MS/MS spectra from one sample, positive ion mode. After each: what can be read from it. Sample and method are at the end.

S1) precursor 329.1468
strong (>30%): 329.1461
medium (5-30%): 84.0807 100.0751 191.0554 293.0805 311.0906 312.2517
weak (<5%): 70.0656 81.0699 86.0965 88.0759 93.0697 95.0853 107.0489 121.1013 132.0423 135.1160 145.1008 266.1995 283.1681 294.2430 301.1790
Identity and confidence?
Best ion formula, uncertain: C16H22N2NaO4+. This ion alone may not settle the call. Observed at 3.1 min.
Assigned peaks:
m/z 70.0656 C4H8N+
m/z 81.0699 C6H9+
m/z 84.0807 C5H10N+
m/z 86.0965 C5H12N+
m/z 88.0759 C4H10NO+
m/z 93.0697 C7H9+
m/z 95.0853 C7H11+
m/z 100.0751 C5H10NO+
m/z 107.0489 C7H7O+
m/z 121.1013 C9H13+
m/z 132.0423 C6H7NNaO+
m/z 135.1160 C10H15+
m/z 145.1008 C11H13+
m/z 191.0554 C8H10NNaO3+•
m/z 329.1461 precursor

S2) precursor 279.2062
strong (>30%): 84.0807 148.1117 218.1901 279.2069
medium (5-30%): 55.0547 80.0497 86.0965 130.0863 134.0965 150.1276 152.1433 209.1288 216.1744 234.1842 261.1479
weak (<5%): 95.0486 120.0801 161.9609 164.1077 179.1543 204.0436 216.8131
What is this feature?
Best ion formula, uncertain: C16H27N2O2+. This scan alone may not settle the call. Observed at 3.2 min.
Assigned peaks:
m/z 55.0547 C4H7+
m/z 80.0497 C5H6N+
m/z 84.0807 C5H10N+
m/z 86.0965 C5H12N+
m/z 95.0486 C6H7O+
m/z 120.0801 C8H10N+
m/z 130.0863 C6H12NO2+
m/z 134.0965 C9H12N+
m/z 148.1117 C10H14N+
m/z 150.1276 C10H16N+
m/z 152.1433 C10H18N+
m/z 164.1077 C10H14NO+
m/z 179.1543 C11H19N2+
m/z 209.1288 C11H17N2O2+ (loss of C5H10)
m/z 216.1744 C15H22N+ (loss of CH5NO2)
m/z 218.1901 C15H24N+ (loss of CH3NO2)
m/z 234.1842 C15H24NO+ (loss of CH3NO)
m/z 279.2069 precursor

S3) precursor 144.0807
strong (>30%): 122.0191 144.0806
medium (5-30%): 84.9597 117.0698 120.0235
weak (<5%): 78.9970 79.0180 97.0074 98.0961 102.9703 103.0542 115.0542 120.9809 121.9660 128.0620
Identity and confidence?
The ion is C10H10N+. This ion alone may not settle the call. Observed at 3.2 min.

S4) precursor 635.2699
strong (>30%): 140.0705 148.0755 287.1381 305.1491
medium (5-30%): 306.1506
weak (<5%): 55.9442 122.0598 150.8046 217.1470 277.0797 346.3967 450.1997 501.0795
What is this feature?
Best ion formula, uncertain: C31H41N2O12+. What was isolated is the M+2 isotope of that ion. Observed at 3.1 min.

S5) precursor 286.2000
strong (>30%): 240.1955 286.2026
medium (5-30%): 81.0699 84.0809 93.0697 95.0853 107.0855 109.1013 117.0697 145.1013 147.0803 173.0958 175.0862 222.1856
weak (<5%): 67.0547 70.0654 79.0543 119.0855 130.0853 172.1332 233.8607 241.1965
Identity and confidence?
Best ion formula, uncertain: C15H28NO4+. Observed at 3.2 min.
Assigned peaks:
m/z 67.0547 C5H7+
m/z 70.0654 C4H8N+
m/z 79.0543 C6H7+
m/z 81.0699 C6H9+
m/z 84.0809 C5H10N+
m/z 93.0697 C7H9+
m/z 95.0853 C7H11+
m/z 107.0855 C8H11+
m/z 109.1013 C8H13+
m/z 117.0697 C9H9+
m/z 119.0855 C9H11+
m/z 130.0853 C6H12NO2+
m/z 145.1013 C11H13+
m/z 147.0803 C10H11O+
m/z 172.1332 C9H18NO2+
m/z 173.0958 C12H13O+
m/z 222.1856 C14H24NO+ (loss of CH2O2 + H2O)
m/z 240.1955 C14H26NO2+ (loss of CH2O2)
m/z 286.2026 precursor

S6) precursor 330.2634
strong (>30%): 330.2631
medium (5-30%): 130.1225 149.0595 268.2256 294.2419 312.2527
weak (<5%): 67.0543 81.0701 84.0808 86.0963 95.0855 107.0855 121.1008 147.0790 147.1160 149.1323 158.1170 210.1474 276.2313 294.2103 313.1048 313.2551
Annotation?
Ion C18H36NO4+, likely [M+H]+ of C18H35NO4; structure open. Observed at 3.1 min.
Structure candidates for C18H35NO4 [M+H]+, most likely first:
CC1NC(CCCCCCCCCC(O)CC(=O)O)CCC1O: 0.06
CC(O)C1CCC(CCCCCCCCCC(O)CC(=O)O)N1: 0.04
none of these: 0.90
Assigned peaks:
m/z 67.0543 C5H7+
m/z 81.0701 C6H9+
m/z 84.0808 C5H10N+
m/z 86.0963 C5H12N+
m/z 95.0855 C7H11+
m/z 107.0855 C8H11+
m/z 121.1008 C9H13+
m/z 130.1225 C7H16NO+
m/z 147.1160 C11H15+
m/z 149.0595 C9H9O2+
m/z 149.1323 C11H17+
m/z 158.1170 C8H16NO2+
m/z 276.2313 C18H30NO+ (loss of 3 H2O)
m/z 294.2419 C18H32NO2+ (loss of 2 H2O)
m/z 312.2527 C18H34NO3+ (loss of H2O)
m/z 330.2631 precursor

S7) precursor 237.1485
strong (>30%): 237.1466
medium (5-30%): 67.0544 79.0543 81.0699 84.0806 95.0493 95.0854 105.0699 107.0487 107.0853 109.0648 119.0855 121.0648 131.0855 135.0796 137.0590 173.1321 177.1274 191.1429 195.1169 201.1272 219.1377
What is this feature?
Losses from the precursor: H2O to 219.1377, CH2O2 to 191.1429, C2H4O2 to 177.1274, CH2O2 + H2O to 173.1321. Fragments with one fitting formula: 173.1321 C13H17+, 131.0855 C10H11+, 121.0648 C8H9O+, 119.0855 C9H11+, 109.0648 C7H9O+, 107.0853 C8H11+, 105.0699 C8H9+, 95.0854 C7H11+, 95.0493 C6H7O+, 84.0806 C5H10N+, 81.0699 C6H9+, 79.0543 C6H7+, 67.0544 C5H7+. Commonly read as 84.0806 (lysine or pipecolate immonium), though other structures fit. No confident formula. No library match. Observed at 3.1 min.

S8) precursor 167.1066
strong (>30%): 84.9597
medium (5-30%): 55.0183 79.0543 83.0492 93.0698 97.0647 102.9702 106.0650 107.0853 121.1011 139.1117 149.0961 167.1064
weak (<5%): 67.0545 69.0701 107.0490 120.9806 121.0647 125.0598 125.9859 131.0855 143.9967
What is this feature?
The ion is C10H15O2+. Much of the strong signal is not assigned to this ion. Observed at 3.1 min.

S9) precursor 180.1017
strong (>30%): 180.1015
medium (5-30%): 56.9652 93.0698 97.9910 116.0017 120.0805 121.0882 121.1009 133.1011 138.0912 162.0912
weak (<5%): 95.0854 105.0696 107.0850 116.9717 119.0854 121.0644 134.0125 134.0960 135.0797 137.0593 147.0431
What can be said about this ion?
The ion is C10H14NO2+. Observed at 3.1 min.
Assigned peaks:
m/z 93.0698 C7H9+ (loss of C3H5NO2)
m/z 95.0854 C7H11+ (loss of C3H3NO2)
m/z 105.0696 C8H9+ (loss of C2H5NO2)
m/z 107.0850 C8H11+ (loss of C2H3NO2)
m/z 119.0854 C9H11+ (loss of CH3NO2)
m/z 120.0805 C8H10N+ (loss of C2H4O2)
m/z 121.0644 C8H9O+ (loss of C2H5NO)
m/z 121.0882 C8H11N+•
m/z 121.1009 C9H13+ (loss of CHNO2)
m/z 134.0960 C9H12N+ (loss of CH2O2)
m/z 135.0797 C9H11O+ (loss of CH3NO)
m/z 137.0593 C8H9O2+ (loss of C2H5N)
m/z 138.0912 C8H12NO+ (loss of C2H2O)
m/z 162.0912 C10H12NO+ (loss of H2O)
m/z 180.1015 precursor

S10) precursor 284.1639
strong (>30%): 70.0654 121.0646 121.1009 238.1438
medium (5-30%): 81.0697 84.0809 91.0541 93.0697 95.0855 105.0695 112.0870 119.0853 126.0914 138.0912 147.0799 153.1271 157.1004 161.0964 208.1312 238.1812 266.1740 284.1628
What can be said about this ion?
A weak lead: FA 10:4 amide of tyramine, C18H21NO2, [M+H]+. Observed at 3.1 min.
Assigned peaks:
m/z 70.0654 C4H8N+
m/z 81.0697 C6H9+
m/z 84.0809 C5H10N+
m/z 91.0541 C7H7+
m/z 93.0697 C7H9+
m/z 95.0855 C7H11+
m/z 105.0695 C8H9+
m/z 119.0853 C9H11+
m/z 121.0646 C8H9O+
m/z 121.1009 C9H13+
m/z 126.0914 C7H12NO+
m/z 138.0912 C8H12NO+
m/z 147.0799 C10H11O+
m/z 153.1271 C10H17O+
m/z 157.1004 C12H13+
m/z 161.0964 C11H13O+
m/z 284.1628 precursor

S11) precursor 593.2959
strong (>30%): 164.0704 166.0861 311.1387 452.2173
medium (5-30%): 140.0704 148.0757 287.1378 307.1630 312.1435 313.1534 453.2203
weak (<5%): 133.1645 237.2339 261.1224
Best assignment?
Ion C32H41N4O7+, likely [M+H]+ of C32H40N4O7; structure open. Likely class: Tetrapyrroles and derivatives. Observed at 3.2 min.
Assigned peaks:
m/z 140.0704 C7H10NO2+
m/z 148.0757 C9H10NO+
m/z 164.0704 C9H10NO2+
m/z 166.0861 C9H12NO2+
m/z 287.1378 C16H19N2O3+
m/z 311.1387 C18H19N2O3+
m/z 313.1534 C18H21N2O3+
m/z 452.2173 C25H30N3O5+

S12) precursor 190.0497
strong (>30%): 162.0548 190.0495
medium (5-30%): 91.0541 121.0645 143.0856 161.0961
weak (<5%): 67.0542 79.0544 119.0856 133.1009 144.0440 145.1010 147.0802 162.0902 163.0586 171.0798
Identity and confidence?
Ion C10H8NO3+, likely [M+H]+ of C10H7NO3; structure open. This scan alone may not settle the call. Observed at 3.1 min.
Structure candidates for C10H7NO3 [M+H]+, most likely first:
Kynurenic acid, O=C(O)c1cc(=O)c2ccccc2[nH]1: 0.09
8-hydroxy-2-quinolinecarboxylic acid, O=C(O)c1ccc2cccc(O)c2n1: 0.08
8-hydroxy-2-methylquinoline-5,6-dione, Cc1ccc2c(n1)C(O)=CC(=O)C2=O: 0.05
none of these: 0.78
Assigned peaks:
m/z 91.0541 C7H7+ (loss of C3HNO3)
m/z 162.0548 C9H8NO2+ (loss of CO)
m/z 190.0495 precursor

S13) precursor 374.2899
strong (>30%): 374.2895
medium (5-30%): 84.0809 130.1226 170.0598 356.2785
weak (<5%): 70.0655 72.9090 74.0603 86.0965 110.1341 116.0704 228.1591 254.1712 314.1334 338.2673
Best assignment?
Ion C20H40NO5+, likely [M+H]+ of C20H39NO5; structure open. Observed at 3.2 min.
Structure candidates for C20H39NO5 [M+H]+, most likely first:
CC1CC(C)C(=O)OCC(C)(O)C(O)C(C)N(C)CC(C)CC(C)(O)C1: 0.14
CCC1OC(=O)C(C)CCCC(O)CC(C)CN(C)C(C)C(O)C1(C)O: 0.09
CC1CN(C)C(C)C(O)C(C)(O)C(C)OC(=O)C(C)CCCC(C)(O)C1: 0.06
CCC1OC(=O)C(C)CC(C)CC(C)(O)CCCN(C)C(C)C(O)C1O: 0.05
CCC1OC(=O)C(C)CCCC(C)(O)CCCN(C)C(C)C(O)C1(C)O: 0.05
none of these: 0.61
Assigned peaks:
m/z 70.0655 C4H8N+
m/z 74.0603 C3H8NO+
m/z 84.0809 C5H10N+
m/z 86.0965 C5H12N+
m/z 116.0704 C5H10NO2+
m/z 130.1226 C7H16NO+
m/z 228.1591 C12H22NO3+
m/z 338.2673 C20H36NO3+ (loss of 2 H2O)
m/z 356.2785 C20H38NO4+ (loss of H2O)
m/z 374.2895 precursor

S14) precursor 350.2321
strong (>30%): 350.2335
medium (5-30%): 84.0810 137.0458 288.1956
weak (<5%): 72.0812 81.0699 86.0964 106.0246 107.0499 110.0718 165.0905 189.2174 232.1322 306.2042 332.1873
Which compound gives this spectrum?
Best ion formula, uncertain: C20H32NO4+. Observed at 3.2 min.
Structure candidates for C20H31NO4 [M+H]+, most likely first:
COc1ccc(CCOC2CCCCC2N2CCCC2O)cc1OC: 0.10
Vernakalant, COc1ccc(CCOC2CCCCC2N2CCC(O)C2)cc1OC: 0.10
4-[2-[2-(3,4-dimethoxyphenyl)ethoxy]cyclohexyl]morpholine, COc1ccc(CCOC2CCCCC2N2CCOCC2)cc1OC: 0.07
none of these: 0.73
Assigned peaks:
m/z 72.0812 C4H10N+
m/z 81.0699 C6H9+
m/z 84.0810 C5H10N+
m/z 86.0964 C5H12N+
m/z 107.0499 C7H7O+
m/z 165.0905 C10H13O2+
m/z 232.1322 C14H18NO2+
m/z 288.1956 C18H26NO2+ (loss of C2H6O2)
m/z 350.2335 precursor

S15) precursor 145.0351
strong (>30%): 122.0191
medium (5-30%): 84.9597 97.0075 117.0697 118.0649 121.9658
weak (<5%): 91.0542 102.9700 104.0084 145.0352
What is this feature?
No confident formula. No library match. Observed at 3.0 min.

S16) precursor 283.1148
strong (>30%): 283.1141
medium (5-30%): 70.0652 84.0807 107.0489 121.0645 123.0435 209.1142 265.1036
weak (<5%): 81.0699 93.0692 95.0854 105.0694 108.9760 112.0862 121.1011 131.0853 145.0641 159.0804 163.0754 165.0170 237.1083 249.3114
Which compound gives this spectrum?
Losses from the precursor: H2O to 265.1036, C2H2O3 to 209.1142. Formula candidates: C10H15N6O4+, score 0.81. Top candidate: [M+H]+ of C10H14N6O4. If C10H15N6O4+: assigned ions: 265.1036 C10H13N6O3+, 237.1083 C9H13N6O2+, 209.1142 C8H13N6O+, 112.0862 C5H10N3+, 84.0807 C5H10N+, 81.0699 C6H9+, 70.0652 C4H8N+. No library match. Observed at 3.1 min.

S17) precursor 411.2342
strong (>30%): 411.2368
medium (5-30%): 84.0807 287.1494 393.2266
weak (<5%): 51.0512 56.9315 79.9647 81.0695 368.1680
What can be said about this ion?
Fragments with one fitting formula: 84.0807 C5H10N+, 81.0695 C6H9+. Commonly read as 84.0807 (lysine or pipecolate immonium), though other structures fit. No confident formula. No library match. Observed at 3.2 min.

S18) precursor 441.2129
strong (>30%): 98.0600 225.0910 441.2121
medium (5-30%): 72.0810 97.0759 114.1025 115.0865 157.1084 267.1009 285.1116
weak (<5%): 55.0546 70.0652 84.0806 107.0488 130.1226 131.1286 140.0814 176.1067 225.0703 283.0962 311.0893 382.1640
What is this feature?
Ion C23H29N4O5+, likely [M+H]+ of C23H28N4O5; structure open. Observed at 3.1 min.
Structure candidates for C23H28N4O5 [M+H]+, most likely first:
N=C(N)NCCCCNC(=O)C1c2cc(CCC(=O)O)ccc2OC1c1ccc(O)cc1 (in silico): 0.13
N=C(N)NCCCCNC(=O)C1C(c2ccc(O)cc2)C(C(=O)O)C1c1ccc(O)cc1 (in silico): 0.03
none of these: 0.84
Assigned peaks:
m/z 55.0546 C4H7+
m/z 70.0652 C4H8N+
m/z 72.0810 C4H10N+
m/z 84.0806 C5H10N+
m/z 97.0759 C5H9N2+
m/z 98.0600 C5H8NO+
m/z 114.1025 C5H12N3+
m/z 115.0865 C5H11N2O+
m/z 130.1226 C7H16NO+
m/z 131.1286 C5H15N4+
m/z 140.0814 C6H10N3O+
m/z 157.1084 C6H13N4O+
m/z 225.0910 C15H13O2+
m/z 267.1009 C17H15O3+
m/z 283.0962 C17H15O4+
m/z 285.1116 C17H17O4+
m/z 441.2121 precursor

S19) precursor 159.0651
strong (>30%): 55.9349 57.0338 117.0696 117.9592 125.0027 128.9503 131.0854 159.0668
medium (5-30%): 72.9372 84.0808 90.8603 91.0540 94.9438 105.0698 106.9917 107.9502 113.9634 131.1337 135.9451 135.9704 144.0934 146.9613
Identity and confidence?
Fragments with one fitting formula: 105.0698 C8H9+, 91.0540 C7H7+, 57.0338 C3H5O+. Commonly read as 91.0540 (benzyl or tropylium), though other structures fit. No confident formula. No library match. Observed at 3.1 min.

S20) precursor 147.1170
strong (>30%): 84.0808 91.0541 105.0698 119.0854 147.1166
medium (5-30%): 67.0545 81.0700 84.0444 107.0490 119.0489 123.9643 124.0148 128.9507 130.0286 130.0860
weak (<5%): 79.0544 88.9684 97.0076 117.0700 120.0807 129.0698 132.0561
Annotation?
Losses from the precursor: C2H4 to 119.0854, C3H6 to 105.0698, C4H8 to 91.0541. Fragments with one fitting formula: 119.0854 C9H11+, 105.0698 C8H9+, 91.0541 C7H7+, 81.0700 C6H9+, 79.0544 C6H7+, 67.0545 C5H7+. Commonly read as 91.0541 (benzyl or tropylium), though other structures fit. No confident formula. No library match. Observed at 3.1 min.

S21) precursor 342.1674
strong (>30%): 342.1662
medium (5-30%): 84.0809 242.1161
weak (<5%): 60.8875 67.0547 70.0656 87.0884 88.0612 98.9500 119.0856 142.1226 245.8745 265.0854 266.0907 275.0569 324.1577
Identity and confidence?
Best ion formula, uncertain: C18H25NNaO4+. Observed at 3.1 min.
Assigned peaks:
m/z 67.0547 C5H7+
m/z 70.0656 C4H8N+
m/z 84.0809 C5H10N+
m/z 119.0856 C9H11+
m/z 142.1226 C8H16NO+
m/z 242.1161 C13H17NNaO2+
m/z 324.1577 C18H23NNaO3+ (loss of H2O)
m/z 342.1662 precursor

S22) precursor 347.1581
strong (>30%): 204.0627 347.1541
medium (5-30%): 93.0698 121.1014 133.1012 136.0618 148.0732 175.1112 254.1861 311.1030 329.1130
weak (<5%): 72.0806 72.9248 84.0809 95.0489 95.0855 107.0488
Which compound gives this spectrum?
Fragments with one fitting formula: 136.0618 C5H6N5+, 133.1012 C10H13+, 121.1014 C9H13+, 95.0855 C7H11+, 95.0489 C6H7O+, 93.0698 C7H9+, 84.0809 C5H10N+, 72.0806 C4H10N+. Commonly read as 136.0618 (protonated adenine), though other structures fit. No confident formula. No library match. Observed at 3.1 min.

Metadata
Species: Mus musculus
Acquired on: Q Exactive
Time: surgery
Extract: methanol-water (1:1)
Treatment: BBS (control)
Material: stool
Method: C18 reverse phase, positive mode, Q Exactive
Sleep: ad libitum
Strain: C57BL/6N
Latitude and longitude as deposited: 42.06 N, 87.67 W
Study: ONR Primary - Stool
